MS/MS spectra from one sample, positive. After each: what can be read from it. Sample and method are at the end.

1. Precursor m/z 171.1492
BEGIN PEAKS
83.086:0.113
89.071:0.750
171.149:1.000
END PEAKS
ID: Fragments: 89.071 C3H9N2O+, 83.086 C6H11+. Ion C9H19N2O+, likely [M+H]+ of C9H18N2O; structure open. Estimated probability 0.93. RT 5.5 min.
Candidates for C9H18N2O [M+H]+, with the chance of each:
- 0.08 2-amino-N-cyclohexylpropanamide, CC(N)C(=O)NC1CCCCC1
- 0.04 2-(methylamino)-N-(1-methylcyclopentyl)acetamide, CNCC(=O)NC1(C)CCCC1
- 0.04 1-Cyclohexyl-3-ethylurea, CCNC(=O)NC1CCCCC1
- 0.84 not listed

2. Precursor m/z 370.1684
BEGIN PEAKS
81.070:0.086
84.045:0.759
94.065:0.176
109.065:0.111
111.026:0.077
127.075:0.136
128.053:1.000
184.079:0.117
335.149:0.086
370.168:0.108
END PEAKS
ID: Ion C18H28NO5S+, likely [M+H]+ of C18H27NO5S; structure open. Estimated probability 0.82. RT 5.9 min.

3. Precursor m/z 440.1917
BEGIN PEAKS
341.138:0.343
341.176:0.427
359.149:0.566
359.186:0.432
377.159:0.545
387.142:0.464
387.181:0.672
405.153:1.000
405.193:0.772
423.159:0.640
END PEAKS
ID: Ion C21H30NO9+, likely [M+NH4]+ of C21H26O9; structure open. Estimated probability 0.97. RT 6.0 min.

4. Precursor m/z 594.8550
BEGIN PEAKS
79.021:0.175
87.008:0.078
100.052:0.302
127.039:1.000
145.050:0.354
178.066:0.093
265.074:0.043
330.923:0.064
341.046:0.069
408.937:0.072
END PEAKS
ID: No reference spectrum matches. No formula scored well. Fragments with one fitting formula: 145.050 C6H9O4+, 127.039 C6H7O3+, 87.008 C3H3O3+. RT 6.1 min.

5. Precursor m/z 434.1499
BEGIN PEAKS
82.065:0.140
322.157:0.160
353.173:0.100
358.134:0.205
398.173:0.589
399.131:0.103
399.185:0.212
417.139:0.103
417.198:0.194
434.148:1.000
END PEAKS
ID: Assigned ions: 398.173 C20H29ClNO5+, 358.134 C18H26Cl2NO2+, 322.157 C18H25ClNO2+, 82.065 C5H8N+. Tentative composition C20H30Cl2NO5+. Estimated probability 0.54. RT 6.4 min.

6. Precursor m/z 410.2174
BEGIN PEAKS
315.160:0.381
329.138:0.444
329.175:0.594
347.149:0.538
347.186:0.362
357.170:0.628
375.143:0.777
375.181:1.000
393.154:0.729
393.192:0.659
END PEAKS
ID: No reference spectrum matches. No formula scored well. Precursor loses NH3 to 393.192, H2O + NH3 to 375.181. RT 6.4 min.

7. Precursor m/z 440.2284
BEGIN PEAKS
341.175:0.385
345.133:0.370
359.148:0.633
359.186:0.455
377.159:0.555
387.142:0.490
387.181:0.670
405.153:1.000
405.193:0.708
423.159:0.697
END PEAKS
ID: Fragments: 387.181 C22H27O6+, 359.148 C20H23O6+. Ion C22H34NO8+, likely [M+NH4]+ of C22H30O8; structure open. Estimated probability 0.94. RT 5.9 min.

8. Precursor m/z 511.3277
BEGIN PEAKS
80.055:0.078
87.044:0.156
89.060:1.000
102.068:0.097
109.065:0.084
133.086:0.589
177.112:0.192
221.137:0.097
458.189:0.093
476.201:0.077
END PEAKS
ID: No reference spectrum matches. Tentative formulas, best first: C28H47O8+ (score 0.12, explains 68%). Fragments with one fitting formula: 133.086 C6H13O3+, 109.065 C7H9O+, 89.060 C4H9O2+, 87.044 C4H7O2+. Possible markers: 133.086 (polyethylene glycol unit), 89.060 (polyethylene glycol unit). RT 5.4 min.

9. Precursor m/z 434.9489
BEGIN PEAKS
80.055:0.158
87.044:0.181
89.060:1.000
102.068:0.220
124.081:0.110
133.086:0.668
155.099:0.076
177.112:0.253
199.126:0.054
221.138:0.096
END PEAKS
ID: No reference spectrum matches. No formula scored well. Fragments with one fitting formula: 133.086 C6H13O3+, 89.060 C4H9O2+, 87.044 C4H7O2+. Possible markers: 133.086 (polyethylene glycol unit), 89.060 (polyethylene glycol unit). RT 5.8 min.

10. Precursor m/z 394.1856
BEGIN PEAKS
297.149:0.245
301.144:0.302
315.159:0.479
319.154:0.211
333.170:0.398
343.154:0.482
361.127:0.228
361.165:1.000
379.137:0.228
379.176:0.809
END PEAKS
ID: Tentative composition C20H28NO7+. Estimated probability 0.80. RT 6.4 min.

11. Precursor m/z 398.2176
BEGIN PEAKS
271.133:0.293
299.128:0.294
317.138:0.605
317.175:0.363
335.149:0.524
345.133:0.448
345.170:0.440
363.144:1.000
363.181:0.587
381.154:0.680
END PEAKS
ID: Peaks explained: 363.181 C20H27O6+, 335.149 C18H23O6+, 317.138 C18H21O5+. Ion C20H32NO7+, likely [M+NH4]+ of C20H28O7; structure open. Estimated probability 0.98. RT 5.8 min.

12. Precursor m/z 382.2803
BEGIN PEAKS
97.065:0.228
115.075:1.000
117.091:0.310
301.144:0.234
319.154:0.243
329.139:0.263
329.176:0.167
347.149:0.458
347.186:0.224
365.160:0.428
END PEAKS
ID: Ion C18H40NO7+, likely [M+NH4]+ of C18H36O7; structure open. Some main peaks are unassigned, so the spectrum may be mixed. RT 6.3 min.

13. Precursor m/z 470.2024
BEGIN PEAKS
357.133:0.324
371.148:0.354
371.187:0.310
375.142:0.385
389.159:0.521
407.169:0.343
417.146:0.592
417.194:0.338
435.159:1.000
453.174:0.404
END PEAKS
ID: Assigned ions: 389.159 C21H25O7+, 371.148 C21H23O6+. Ion C22H32NO10+, likely [M+NH4]+ of C22H28O10; structure open. RT 5.8 min.

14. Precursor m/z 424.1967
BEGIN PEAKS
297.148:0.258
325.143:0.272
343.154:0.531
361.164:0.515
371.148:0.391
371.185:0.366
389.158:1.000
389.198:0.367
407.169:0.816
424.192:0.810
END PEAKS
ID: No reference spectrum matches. No formula scored well. RT 6.2 min.

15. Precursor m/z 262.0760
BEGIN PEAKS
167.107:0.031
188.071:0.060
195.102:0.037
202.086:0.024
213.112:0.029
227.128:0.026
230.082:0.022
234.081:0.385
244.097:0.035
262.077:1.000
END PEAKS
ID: Likely metal adduct ion. Estimated probability 0.50. RT 6.0 min.

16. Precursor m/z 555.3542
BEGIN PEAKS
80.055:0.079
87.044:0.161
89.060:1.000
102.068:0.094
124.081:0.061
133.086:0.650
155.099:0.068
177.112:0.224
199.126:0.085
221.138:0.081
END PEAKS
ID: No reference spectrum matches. Tentative formulas, best first: C30H51O9+ (score 0.11, explains 80%). Fragments with one fitting formula: 133.086 C6H13O3+, 89.060 C4H9O2+, 87.044 C4H7O2+. Possible markers: 133.086 (polyethylene glycol unit), 89.060 (polyethylene glycol unit). RT 5.5 min.

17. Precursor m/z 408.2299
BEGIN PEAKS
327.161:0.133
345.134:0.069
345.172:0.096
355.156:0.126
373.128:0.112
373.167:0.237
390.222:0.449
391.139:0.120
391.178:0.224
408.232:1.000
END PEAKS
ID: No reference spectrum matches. No formula scored well. RT 5.8 min.

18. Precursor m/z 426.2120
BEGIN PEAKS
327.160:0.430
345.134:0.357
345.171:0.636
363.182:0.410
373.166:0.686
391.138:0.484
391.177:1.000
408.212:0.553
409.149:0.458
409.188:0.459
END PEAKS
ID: Ion C21H32NO8+, likely [M+NH4]+ of C21H28O8; structure open. Estimated probability 0.97. RT 5.8 min.

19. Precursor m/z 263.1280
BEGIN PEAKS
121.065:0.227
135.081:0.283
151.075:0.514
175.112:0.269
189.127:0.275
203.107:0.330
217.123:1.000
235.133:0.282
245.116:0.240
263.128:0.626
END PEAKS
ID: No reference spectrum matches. No formula scored well. Precursor loses CO to 235.133, CH2O2 to 217.123, C2H4O2 to 203.107, C2H2O3 to 189.127. Fragments with one fitting formula: 151.075 C9H11O2+, 135.081 C9H11O+, 121.065 C8H9O+. RT 6.2 min.

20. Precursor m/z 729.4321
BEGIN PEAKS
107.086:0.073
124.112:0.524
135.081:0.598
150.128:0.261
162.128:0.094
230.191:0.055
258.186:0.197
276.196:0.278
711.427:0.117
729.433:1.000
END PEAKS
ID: Tentative composition C40H61N2O10+. Estimated probability 0.56. RT 5.6 min.

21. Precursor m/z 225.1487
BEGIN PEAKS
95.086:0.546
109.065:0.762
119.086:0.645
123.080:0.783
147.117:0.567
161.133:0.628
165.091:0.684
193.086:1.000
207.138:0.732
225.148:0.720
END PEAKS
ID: Fragments: 207.138 C13H19O2+, 165.091 C10H13O2+, 123.080 C8H11O+, 109.065 C7H9O+. Ion C13H21O3+, likely [M+H]+ of C13H20O3; structure open. Estimated probability 0.76. RT 6.3 min.

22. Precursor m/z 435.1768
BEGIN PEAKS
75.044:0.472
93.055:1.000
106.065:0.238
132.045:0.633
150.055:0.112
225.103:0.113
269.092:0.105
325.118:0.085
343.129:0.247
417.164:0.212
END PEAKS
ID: Fragments: 132.045 C8H6NO+, 93.055 C3H9O3+, 75.044 C3H7O2+. Ion C21H27N2O8+, likely [M+H]+ of C21H26N2O8; structure open. Likely class: Benzene and substituted derivatives. Estimated probability 0.87. RT 5.3 min.
Candidates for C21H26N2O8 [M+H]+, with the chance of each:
- 0.20 O=C(Nc1ccc(Cc2ccc(NC(=O)OCC(O)CO)cc2)cc1)OCC(O)CO (in silico)
- 0.03 O=C(Nc1ccc(Cc2ccc(NC(=O)OC(CO)CO)cc2)cc1)OC(CO)CO
- 0.77 not listed

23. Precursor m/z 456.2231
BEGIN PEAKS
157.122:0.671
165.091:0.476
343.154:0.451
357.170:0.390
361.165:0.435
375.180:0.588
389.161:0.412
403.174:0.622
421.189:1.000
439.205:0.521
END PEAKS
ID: Ion C22H34NO9+, likely [M+NH4]+ of C22H30O9; structure open. Estimated probability 0.97. RT 6.4 min.

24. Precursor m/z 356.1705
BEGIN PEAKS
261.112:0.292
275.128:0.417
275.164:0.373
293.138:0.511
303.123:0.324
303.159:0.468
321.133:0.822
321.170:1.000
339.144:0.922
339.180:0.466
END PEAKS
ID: Ion C17H26NO7+, likely [M+NH4]+ of C17H22O7; structure open. Estimated probability 0.98. RT 6.0 min.

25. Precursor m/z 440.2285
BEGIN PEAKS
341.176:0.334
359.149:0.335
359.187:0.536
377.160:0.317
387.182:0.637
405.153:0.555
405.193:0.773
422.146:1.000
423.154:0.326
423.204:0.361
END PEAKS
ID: Main product ions: 387.182 C22H27O6+, 377.160 C20H25O7+, 359.149 C20H23O6+, 341.176 C21H25O4+. Ion C22H34NO8+, likely [M+NH4]+ of C22H30O8; structure open. RT 6.5 min.

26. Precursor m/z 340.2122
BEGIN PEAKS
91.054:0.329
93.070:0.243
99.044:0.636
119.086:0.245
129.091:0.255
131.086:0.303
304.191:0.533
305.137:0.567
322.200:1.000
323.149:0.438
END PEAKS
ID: Fragments: 304.191 C18H26NO3+, 99.044 C5H7O2+. Composition C18H30NO5+; not identified further. Estimated probability 0.99. RT 6.1 min.

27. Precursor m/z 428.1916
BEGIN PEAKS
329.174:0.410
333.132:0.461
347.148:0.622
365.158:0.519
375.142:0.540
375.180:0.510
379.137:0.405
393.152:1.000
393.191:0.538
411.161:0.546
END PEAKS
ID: Ion C20H30NO9+, likely [M+NH4]+ of C20H26O9; structure open. RT 6.2 min.

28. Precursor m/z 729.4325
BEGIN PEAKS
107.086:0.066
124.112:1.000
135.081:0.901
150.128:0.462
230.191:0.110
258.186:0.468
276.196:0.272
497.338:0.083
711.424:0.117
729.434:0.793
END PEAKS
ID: Tentative composition C40H61N2O10+. Estimated probability 0.56. RT 6.0 min.

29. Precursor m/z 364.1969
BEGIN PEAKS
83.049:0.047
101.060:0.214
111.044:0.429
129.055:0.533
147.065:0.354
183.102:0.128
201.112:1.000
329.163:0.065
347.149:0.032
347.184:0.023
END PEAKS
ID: [M+NH4]+ of C16H26O8; best candidate, uncertain: 6-[4-(5-carboxypentanoyloxy)butoxy]-6-oxohexanoic acid, O=C(O)CCCCC(=O)OCCCCOC(=O)CCCCC(=O)O. Likely class: Carboxylic acids and derivatives. Estimated probability 0.63. RT 6.4 min.
Candidates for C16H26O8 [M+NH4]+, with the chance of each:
- 0.63 6-[4-(5-carboxypentanoyloxy)butoxy]-6-oxohexanoic acid, O=C(O)CCCCC(=O)OCCCCOC(=O)CCCCC(=O)O
- 0.15 6-[3-(5-carboxypentanoyloxy)butoxy]-6-oxohexanoic acid, CC(CCOC(=O)CCCCC(=O)O)OC(=O)CCCCC(=O)O
- 0.22 not listed

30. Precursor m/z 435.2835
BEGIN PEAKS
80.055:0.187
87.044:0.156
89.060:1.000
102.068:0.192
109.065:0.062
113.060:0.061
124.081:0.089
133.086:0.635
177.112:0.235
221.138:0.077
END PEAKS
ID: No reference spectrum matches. No formula scored well. Fragments with one fitting formula: 133.086 C6H13O3+, 113.060 C6H9O2+, 109.065 C7H9O+, 89.060 C4H9O2+, 87.044 C4H7O2+. Possible markers: 133.086 (polyethylene glycol unit), 89.060 (polyethylene glycol unit). RT 5.8 min.

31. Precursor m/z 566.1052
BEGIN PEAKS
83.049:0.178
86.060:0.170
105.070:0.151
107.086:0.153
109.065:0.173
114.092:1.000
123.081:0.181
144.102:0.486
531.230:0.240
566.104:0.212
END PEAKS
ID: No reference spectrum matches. No formula scored well. Fragments with one fitting formula: 144.102 C7H14NO2+, 123.081 C8H11O+, 114.092 C6H12NO+, 109.065 C7H9O+, 83.049 C5H7O+. RT 6.0 min.

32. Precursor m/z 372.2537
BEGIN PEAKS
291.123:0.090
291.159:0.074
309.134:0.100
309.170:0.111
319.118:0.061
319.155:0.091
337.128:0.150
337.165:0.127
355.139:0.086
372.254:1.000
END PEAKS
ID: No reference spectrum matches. No formula scored well. RT 5.5 min.

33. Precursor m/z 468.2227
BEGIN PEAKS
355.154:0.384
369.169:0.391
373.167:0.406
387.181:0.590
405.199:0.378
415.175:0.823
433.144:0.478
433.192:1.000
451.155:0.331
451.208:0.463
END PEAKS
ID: Composition C23H34NO9+; not identified further. Estimated probability 0.97. RT 6.0 min.

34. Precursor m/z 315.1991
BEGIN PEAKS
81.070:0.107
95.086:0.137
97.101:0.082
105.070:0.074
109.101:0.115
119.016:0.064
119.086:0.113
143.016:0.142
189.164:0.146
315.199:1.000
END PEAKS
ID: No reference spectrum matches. Tentative formulas, best first: C17H31O3S+ (score 0.42, explains 92%). Fragments with one fitting formula: 109.101 C8H13+, 105.070 C8H9+, 97.101 C7H13+, 95.086 C7H11+, 81.070 C6H9+. RT 5.7 min.

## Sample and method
Source given for the study: Ocean Environmental Samples
Acquired on: Q Exactive
Study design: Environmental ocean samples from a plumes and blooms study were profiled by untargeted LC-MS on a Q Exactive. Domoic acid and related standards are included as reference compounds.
Method: Q Exactive LC-MS
Dataset: 220420 PlumesBlooms EnvMetabOrbi
Keywords: Ocean
